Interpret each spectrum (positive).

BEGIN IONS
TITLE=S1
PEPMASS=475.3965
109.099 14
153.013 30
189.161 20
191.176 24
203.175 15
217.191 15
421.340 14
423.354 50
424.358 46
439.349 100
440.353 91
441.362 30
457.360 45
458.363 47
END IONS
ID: Composition C30H52NO3+; not identified further. What was isolated is the M+1 isotope of that ion. Eluted at 13.2 min.

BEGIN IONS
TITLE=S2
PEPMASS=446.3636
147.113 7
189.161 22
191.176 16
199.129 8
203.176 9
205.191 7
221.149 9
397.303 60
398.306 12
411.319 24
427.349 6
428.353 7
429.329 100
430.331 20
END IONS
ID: Tentative composition C28H48NO3+. Much of the strong signal is not assigned to this ion. Eluted at 13.3 min.

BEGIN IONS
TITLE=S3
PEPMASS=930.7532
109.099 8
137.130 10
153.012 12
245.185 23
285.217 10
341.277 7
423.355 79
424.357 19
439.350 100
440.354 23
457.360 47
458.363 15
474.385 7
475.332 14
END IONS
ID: Composition C60H100NO6+; not identified further. This ion alone may not settle the call. Much of the strong signal is not assigned to this ion. Eluted at 13.3 min.

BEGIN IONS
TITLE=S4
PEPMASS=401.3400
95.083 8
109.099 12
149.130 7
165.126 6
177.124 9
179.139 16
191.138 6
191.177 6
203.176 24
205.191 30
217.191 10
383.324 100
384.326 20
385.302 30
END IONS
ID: Tentative composition C27H45O2+. Eluted at 13.4 min.

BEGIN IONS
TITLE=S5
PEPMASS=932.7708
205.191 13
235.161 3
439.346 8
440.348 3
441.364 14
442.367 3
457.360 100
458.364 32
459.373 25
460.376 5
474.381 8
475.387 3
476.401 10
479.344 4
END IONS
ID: Tentative composition C60H102NO6+. Much of the strong signal is not assigned to this ion. Eluted at 13.5 min.

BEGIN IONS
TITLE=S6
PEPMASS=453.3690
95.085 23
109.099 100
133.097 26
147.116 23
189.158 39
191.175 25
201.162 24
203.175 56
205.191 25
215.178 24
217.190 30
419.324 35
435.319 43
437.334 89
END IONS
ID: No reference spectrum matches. Candidate ion formulas, none certain: C26H49N2O4+ (score 0.38, explains 90%). Eluted at 13.5 min.

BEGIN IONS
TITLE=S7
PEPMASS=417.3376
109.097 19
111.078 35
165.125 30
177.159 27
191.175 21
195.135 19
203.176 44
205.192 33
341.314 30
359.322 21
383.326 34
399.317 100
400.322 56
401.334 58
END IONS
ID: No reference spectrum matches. Formula: undetermined. Eluted at 13.6 min.

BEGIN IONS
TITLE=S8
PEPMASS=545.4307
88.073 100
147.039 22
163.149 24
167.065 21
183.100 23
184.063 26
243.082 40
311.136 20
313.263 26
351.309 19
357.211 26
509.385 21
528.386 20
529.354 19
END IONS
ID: Composition C33H57N2O4+; not identified further. This ion alone may not settle the call. Eluted at 13.6 min.

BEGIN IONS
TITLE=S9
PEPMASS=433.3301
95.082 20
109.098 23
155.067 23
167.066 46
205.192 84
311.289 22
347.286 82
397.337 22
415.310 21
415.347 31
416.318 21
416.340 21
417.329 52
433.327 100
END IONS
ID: Tentative composition C25H46NaO4+. This ion alone may not settle the call. Eluted at 13.7 min.

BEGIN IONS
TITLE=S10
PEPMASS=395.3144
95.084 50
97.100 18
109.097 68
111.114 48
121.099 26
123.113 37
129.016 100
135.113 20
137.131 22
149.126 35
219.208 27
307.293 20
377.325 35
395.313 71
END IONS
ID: Composition C24H43O4+; not identified further. This ion alone may not settle the call. Eluted at 13.8 min.

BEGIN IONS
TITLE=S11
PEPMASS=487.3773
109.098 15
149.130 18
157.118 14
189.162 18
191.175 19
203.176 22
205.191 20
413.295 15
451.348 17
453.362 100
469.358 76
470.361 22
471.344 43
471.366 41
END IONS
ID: Tentative composition C31H51O4+. This ion alone may not settle the call. Much of the strong signal is not assigned to this ion. Eluted at 13.8 min.

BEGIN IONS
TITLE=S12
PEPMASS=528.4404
86.058 47 C4H8NO+
87.043 10 C4H7O2+
104.069 100 C4H10NO2+
105.071 8
149.134 9
191.173 6
203.177 16
217.195 11
407.362 7 C30H47+
442.398 15
443.402 14
493.356 8
493.413 7
511.374 16
END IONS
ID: Tentative composition C34H58NO3+. Estimated probability 0.55. Eluted at 13.8 min.

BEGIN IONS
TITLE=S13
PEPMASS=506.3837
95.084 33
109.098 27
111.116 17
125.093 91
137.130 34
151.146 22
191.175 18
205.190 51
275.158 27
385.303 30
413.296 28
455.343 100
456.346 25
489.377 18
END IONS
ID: Composition C30H52NO5+; not identified further. A better scan would help confirm this. Much of the strong signal is not assigned to this ion. Eluted at 14.0 min.

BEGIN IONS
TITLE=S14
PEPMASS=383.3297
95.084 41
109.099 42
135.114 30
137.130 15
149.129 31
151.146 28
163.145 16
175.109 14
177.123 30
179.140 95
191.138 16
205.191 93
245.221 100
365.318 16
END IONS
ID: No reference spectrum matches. Candidate ion formulas, none certain: C22H43N2O3+ (score 0.35, explains 94%). Mass differences fit H2O to 365.318. Eluted at 14.0 min.

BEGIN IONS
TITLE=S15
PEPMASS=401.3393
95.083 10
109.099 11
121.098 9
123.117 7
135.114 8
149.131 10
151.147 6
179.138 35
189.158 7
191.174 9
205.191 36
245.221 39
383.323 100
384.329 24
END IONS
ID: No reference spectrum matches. Candidate ion formulas, none certain: C22H45N2O4+ (score 0.12, explains 78%). Eluted at 14.0 min.

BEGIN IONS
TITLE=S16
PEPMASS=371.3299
95.083 26
97.063 45
109.100 34
123.114 48
137.129 21
149.127 26
151.108 31 C8H16NaO+
163.145 22
165.123 23 C9H18NaO+
177.163 17
205.191 100
219.209 27
353.331 31
354.337 18
END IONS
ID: Tentative composition C24H44NaO+. This ion alone may not settle the call. Estimated probability 0.86. Eluted at 14.1 min.

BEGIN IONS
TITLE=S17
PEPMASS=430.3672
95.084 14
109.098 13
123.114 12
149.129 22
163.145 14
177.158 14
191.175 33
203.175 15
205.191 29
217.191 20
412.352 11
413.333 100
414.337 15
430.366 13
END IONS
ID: Composition C28H48NO2+; not identified further. Much of the strong signal is not assigned to this ion. Eluted at 14.1 min.

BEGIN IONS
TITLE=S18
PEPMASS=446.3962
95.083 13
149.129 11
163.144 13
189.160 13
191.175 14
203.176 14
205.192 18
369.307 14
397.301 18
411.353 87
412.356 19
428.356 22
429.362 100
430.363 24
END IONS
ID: Composition C29H52NO2+; not identified further. A better scan would help confirm this. Eluted at 14.1 min.

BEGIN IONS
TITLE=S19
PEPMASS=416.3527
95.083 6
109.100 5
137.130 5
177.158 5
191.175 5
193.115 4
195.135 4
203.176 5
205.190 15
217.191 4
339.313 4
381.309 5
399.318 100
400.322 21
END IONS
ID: Composition C27H46NO2+; not identified further. Much of the strong signal is not assigned to this ion. Eluted at 14.1 min.

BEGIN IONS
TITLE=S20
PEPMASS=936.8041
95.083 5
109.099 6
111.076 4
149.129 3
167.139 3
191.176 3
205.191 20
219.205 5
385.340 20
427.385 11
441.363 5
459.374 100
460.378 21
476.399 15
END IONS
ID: Tentative composition C60H106NO6+. Estimated probability 0.57. Eluted at 14.1 min.

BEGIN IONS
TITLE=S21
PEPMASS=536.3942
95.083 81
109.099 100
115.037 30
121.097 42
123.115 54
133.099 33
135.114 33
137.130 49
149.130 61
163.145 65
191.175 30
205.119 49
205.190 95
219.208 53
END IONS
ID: Composition C31H54NO6+; not identified further. A better scan would help confirm this. Much of the strong signal is not assigned to this ion. Eluted at 14.2 min.

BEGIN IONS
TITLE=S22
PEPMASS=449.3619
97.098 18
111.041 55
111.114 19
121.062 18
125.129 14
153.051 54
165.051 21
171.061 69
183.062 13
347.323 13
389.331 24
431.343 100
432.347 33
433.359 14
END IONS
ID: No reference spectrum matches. Formula: undetermined. Eluted at 14.3 min.

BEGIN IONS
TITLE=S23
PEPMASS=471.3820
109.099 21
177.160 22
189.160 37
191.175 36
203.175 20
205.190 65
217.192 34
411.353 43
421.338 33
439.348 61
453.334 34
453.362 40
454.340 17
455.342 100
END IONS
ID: Likely formula C31H50O3 ([M+H]+, ion C31H51O3+). Much of the strong signal is not assigned to this ion. Eluted at 14.5 min.

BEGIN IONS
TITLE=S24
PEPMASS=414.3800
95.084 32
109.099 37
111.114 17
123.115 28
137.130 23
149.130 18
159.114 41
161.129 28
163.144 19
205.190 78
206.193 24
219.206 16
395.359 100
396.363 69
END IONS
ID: Tentative composition C29H49O+. What was isolated is the M+1 isotope of that ion. Eluted at 14.5 min.

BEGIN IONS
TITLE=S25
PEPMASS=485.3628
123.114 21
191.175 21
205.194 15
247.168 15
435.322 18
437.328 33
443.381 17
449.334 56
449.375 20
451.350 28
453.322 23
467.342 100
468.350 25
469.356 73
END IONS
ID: Tentative composition C29H50NaO4+. This ion alone may not settle the call. Much of the strong signal is not assigned to this ion. Eluted at 14.6 min.

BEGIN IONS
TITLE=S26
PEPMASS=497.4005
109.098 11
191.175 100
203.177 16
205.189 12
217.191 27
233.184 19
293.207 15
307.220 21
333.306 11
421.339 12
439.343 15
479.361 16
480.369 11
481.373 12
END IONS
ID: Tentative composition C33H53O3+. Much of the strong signal is not assigned to this ion. Eluted at 14.6 min.

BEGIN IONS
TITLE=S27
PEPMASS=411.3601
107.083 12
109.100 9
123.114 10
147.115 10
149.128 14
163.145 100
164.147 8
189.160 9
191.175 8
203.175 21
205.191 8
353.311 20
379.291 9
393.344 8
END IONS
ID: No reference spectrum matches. Candidate ion formulas, none certain: C24H47N2O3+ (score 0.13, explains 72%). Eluted at 14.7 min.

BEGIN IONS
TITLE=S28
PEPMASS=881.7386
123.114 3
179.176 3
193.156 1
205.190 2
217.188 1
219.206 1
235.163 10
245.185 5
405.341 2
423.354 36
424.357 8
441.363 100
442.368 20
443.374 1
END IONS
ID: Tentative composition C60H97O4+. A better scan would help confirm this. Much of the strong signal is not assigned to this ion. Eluted at 14.8 min.

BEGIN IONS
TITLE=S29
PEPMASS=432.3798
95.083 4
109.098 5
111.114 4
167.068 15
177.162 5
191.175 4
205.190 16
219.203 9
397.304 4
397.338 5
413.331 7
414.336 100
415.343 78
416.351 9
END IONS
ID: Tentative composition C28H50NO2+. A better scan would help confirm this. Much of the strong signal is not assigned to this ion. Eluted at 14.8 min.

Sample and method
Organism: Euphorbia platyclada
Acquired on: Maxis II q-TOF
Study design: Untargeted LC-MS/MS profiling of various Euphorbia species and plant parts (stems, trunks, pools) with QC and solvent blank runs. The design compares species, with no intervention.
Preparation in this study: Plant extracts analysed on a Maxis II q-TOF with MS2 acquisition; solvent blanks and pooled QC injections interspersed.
Project: Various plant parts
